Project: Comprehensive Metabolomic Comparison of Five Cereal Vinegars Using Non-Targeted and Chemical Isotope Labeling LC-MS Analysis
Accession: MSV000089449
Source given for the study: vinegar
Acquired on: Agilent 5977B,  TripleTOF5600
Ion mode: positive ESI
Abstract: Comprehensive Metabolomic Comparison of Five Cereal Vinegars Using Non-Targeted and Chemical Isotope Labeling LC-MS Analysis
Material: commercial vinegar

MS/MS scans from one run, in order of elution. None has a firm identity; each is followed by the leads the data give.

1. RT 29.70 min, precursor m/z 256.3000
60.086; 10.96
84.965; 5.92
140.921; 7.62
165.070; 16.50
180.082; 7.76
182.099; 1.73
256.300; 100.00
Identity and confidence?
Tentative composition C17H38N+.

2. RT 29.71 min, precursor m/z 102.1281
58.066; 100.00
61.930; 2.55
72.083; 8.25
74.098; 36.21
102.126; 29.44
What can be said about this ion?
Precursor loses C2H4 to 74.098. Likely formula C6H15N ([M+H]+, ion C6H16N+). Confidence 0.90.
Candidates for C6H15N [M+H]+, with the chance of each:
  Triethylamine, CCN(CC)CC 59%
  none of these 41%

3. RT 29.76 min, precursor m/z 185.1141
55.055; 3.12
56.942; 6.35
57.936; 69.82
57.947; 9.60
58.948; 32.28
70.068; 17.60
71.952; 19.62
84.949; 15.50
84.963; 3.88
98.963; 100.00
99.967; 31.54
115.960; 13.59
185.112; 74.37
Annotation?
Reads as inorganic or metal-containing ion. Confidence 0.80.

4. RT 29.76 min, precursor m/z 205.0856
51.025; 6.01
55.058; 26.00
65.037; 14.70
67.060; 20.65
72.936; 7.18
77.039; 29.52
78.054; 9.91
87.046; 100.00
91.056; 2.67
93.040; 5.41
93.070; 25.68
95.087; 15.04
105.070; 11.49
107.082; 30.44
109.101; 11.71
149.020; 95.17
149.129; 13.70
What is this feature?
Composition C12H13O3+; not identified further. A better scan would help confirm this. Much of the strong signal is not assigned to this ion.

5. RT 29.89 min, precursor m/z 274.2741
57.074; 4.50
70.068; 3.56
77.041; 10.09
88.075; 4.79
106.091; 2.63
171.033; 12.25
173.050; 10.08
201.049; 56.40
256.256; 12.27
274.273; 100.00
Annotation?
Tentative composition C16H36NO2+. The call may need more than this one scan.

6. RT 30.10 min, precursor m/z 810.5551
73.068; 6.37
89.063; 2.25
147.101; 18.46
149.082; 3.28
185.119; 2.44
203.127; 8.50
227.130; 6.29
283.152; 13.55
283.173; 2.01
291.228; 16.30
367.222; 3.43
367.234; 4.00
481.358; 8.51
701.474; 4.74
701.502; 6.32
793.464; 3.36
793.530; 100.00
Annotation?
Precursor loses NH3 to 793.530. Likely formula C41H76O14 ([M+NH4]+, ion C41H80NO14+). Confidence 0.75.

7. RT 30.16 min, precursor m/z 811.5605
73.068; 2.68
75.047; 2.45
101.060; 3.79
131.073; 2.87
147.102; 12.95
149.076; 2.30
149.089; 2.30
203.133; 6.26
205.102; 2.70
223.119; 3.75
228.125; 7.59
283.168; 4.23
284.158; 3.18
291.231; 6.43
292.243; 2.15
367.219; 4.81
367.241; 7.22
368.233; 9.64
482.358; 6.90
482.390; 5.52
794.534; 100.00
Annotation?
Precursor loses NH3 to 794.534. Tentative composition C41H80NO14+. What was isolated is the M+1 isotope of that ion.

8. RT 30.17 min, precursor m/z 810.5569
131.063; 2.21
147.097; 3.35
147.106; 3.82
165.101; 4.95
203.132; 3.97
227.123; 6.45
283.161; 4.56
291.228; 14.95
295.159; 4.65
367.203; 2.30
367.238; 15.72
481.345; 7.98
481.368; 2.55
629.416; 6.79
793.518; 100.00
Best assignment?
Likely formula C41H76O14 ([M+NH4]+, ion C41H80NO14+).

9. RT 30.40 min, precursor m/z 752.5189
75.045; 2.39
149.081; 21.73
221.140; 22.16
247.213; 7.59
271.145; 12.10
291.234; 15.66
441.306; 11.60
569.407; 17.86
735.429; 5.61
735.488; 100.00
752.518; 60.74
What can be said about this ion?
Likely formula C38H70O13 ([M+NH4]+, ion C38H74NO13+). Confidence 0.80.

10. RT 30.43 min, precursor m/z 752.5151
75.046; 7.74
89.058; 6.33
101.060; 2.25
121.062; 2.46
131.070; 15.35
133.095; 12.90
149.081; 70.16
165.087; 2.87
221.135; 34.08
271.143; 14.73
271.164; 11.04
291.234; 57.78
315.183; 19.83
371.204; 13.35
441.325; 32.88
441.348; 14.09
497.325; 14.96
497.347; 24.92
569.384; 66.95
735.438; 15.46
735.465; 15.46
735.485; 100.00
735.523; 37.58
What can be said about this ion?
Tentative composition C38H74NO13+. A better scan would help confirm this.

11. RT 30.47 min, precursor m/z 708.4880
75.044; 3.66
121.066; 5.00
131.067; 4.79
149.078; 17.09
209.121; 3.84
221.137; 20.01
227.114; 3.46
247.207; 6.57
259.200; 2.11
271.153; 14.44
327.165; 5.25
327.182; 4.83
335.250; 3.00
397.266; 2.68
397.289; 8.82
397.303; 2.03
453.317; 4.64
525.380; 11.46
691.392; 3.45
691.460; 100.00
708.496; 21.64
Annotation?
Likely formula C36H66O12 ([M+NH4]+, ion C36H70NO12+). Confidence 0.85.

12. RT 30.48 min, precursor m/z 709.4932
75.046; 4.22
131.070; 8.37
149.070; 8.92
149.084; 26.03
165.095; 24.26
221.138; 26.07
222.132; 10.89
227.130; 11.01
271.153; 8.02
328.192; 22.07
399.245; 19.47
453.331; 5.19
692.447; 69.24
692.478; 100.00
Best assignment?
Tentative composition C36H70NO12+. What was isolated is the M+1 isotope of that ion.

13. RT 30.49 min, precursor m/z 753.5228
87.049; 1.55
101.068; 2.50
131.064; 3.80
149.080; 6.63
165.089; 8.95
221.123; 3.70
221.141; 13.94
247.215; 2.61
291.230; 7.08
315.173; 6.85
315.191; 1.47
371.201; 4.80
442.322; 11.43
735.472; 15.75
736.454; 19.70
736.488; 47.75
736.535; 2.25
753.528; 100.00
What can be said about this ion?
Tentative composition C38H74NO13+. What was isolated is the M+1 isotope of that ion. Confidence 0.67.

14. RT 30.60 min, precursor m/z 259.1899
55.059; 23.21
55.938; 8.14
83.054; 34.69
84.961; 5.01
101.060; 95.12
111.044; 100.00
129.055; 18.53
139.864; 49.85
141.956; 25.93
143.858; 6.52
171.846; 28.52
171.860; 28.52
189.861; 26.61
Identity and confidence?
Composition C14H27O4+; not identified further. A better scan would help confirm this.

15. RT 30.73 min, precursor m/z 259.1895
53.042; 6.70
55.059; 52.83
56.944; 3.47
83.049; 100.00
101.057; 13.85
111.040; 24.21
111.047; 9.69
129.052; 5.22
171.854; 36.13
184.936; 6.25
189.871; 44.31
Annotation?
Likely formula C14H26O4 ([M+H]+, ion C14H27O4+). Much of the strong signal is not assigned to this ion.
